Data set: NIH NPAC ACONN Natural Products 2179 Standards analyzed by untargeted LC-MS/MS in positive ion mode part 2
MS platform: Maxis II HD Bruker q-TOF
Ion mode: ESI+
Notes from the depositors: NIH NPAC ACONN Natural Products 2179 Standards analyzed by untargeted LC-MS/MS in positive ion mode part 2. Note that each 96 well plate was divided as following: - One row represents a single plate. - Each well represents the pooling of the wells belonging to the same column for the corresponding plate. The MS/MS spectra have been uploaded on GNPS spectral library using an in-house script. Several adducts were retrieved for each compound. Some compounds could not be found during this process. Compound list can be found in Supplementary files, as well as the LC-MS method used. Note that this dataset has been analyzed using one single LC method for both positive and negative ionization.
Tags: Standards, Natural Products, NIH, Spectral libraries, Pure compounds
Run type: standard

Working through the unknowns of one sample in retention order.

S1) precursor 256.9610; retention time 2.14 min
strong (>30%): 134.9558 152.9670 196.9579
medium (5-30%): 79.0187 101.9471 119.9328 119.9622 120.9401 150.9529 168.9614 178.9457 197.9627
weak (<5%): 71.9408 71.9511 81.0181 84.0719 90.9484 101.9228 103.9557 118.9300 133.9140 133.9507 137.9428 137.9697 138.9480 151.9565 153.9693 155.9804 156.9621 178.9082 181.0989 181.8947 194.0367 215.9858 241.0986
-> Likely inorganic or metal-containing ion.

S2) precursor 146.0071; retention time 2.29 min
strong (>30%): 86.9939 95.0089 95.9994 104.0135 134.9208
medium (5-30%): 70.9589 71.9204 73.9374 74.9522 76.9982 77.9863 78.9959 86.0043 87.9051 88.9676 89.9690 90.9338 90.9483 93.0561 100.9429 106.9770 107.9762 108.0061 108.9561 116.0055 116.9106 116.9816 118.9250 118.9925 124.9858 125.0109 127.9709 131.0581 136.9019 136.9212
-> Likely inorganic or metal-containing ion. A better scan would help confirm this.

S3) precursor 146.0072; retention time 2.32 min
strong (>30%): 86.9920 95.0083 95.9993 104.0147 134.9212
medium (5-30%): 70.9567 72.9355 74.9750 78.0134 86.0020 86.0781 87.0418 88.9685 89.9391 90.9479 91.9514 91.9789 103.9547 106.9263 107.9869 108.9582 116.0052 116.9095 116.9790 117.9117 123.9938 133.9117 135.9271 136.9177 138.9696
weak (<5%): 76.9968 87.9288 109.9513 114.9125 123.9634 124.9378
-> Likely inorganic or metal-containing ion. A better scan would help confirm this.

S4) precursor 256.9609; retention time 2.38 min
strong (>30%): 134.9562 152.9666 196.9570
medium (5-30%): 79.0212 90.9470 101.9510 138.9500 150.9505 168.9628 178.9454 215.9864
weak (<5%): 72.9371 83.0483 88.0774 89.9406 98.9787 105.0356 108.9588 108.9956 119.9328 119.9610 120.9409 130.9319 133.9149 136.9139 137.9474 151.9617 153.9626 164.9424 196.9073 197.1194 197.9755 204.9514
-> Likely inorganic or metal-containing ion.

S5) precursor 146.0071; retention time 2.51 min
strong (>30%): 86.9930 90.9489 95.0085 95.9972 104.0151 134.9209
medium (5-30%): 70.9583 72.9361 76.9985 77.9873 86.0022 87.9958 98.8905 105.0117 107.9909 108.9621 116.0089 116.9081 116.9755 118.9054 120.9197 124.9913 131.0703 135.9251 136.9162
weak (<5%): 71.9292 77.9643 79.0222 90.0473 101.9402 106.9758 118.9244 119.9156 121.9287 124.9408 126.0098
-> Likely inorganic or metal-containing ion. A better scan would help confirm this.

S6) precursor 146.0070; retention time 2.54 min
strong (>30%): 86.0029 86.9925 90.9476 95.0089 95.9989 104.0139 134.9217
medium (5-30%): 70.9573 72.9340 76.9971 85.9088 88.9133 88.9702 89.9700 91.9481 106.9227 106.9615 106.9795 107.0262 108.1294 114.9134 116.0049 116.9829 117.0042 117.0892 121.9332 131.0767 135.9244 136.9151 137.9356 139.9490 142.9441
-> Likely inorganic or metal-containing ion. A better scan would help confirm this.

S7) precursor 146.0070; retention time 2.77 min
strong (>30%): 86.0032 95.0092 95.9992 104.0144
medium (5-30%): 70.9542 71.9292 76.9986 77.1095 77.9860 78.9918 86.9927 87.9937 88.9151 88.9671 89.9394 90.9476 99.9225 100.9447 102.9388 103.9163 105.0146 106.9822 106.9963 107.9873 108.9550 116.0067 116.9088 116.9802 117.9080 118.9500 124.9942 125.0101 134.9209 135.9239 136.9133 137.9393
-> Likely inorganic or metal-containing ion. A better scan would help confirm this.

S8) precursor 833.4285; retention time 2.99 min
strong (>30%): 833.4324 [C42H66NaO15+ (precursor)]
medium (5-30%): 657.4015 658.4037 671.3796
weak (<5%): 87.0434 119.0863 121.0993 157.0061 159.1145 175.0723 177.1662 184.0839 185.0422 [C6H10NaO5+] 189.1694 201.1615 203.1678 217.0268 229.1471 365.1944 419.2386 421.1865 421.2295 444.2529 447.2401 451.3558 469.3568 477.7826 478.2829 495.3406 [C30H48NaO4+] 513.3466 513.3712 639.4017 657.3013 659.3980 672.3776 673.3825
-> [M+Na]+ of C42H66O15; probably Ilexoside xlviii, CC1(C)CCC2(C(=O)OC3OC(CO)C(O)C(O)C3O)CCC3(C)C(=CCC4C5(C)CCC(OC6OC(C(=O)O)C(O)C(O)C6O)C(C)(CO)C5CCC43C)C2C1 or a near isomer. Likely class: Prenol lipids.
Candidates for C42H66O15 [M+Na]+, with the chance of each: Ilexoside xlviii, CC1(C)CCC2(C(=O)OC3OC(CO)C(O)C(O)C3O)CCC3(C)C(=CCC4C5(C)CCC(OC6OC(C(=O)O)C(O)C(O)C6O)C(C)(CO)C5CCC43C)C2C1: 19%; Cynarasaponin C, CC1CCC2(C(=O)OC3OC(CO)C(O)C(O)C3O)CCC3(C)C(=CCC4C5(C)CCC(OC6OC(C(=O)O)C(O)C(O)C6O)C(C)(CO)C5CCC43C)C2C1C: 12%; CC1(C)CCC2(C(=O)OC3OC(CO)C(O)C(O)C3O)CCC3(C)C(=CCC4C5(C)CC(O)C(OC6OC(C(=O)O)C(O)C(O)C6O)C(C)(C)C5CCC43C)C2C1: 8%; Acanthopanaxoside E, CC1(C)CCC2(C(=O)OC3OC(CO)C(O)C(O)C3O)C(O)CC3(C)C(=CCC4C5(C)CCC(OC6OC(C(=O)O)C(O)C(O)C6O)C(C)(C)C5CCC43C)C2C1: 4%; CC1(C)CC2C3=CCC4C5(C)CCC(OC6OC(C(=O)O)C(O)C(O)C6O)C(C)(C)C5CCC4(C)C3(C)CCC2(C(=O)OC2OC(CO)C(O)C(O)C2O)CC1O: 3%; not listed: 54%
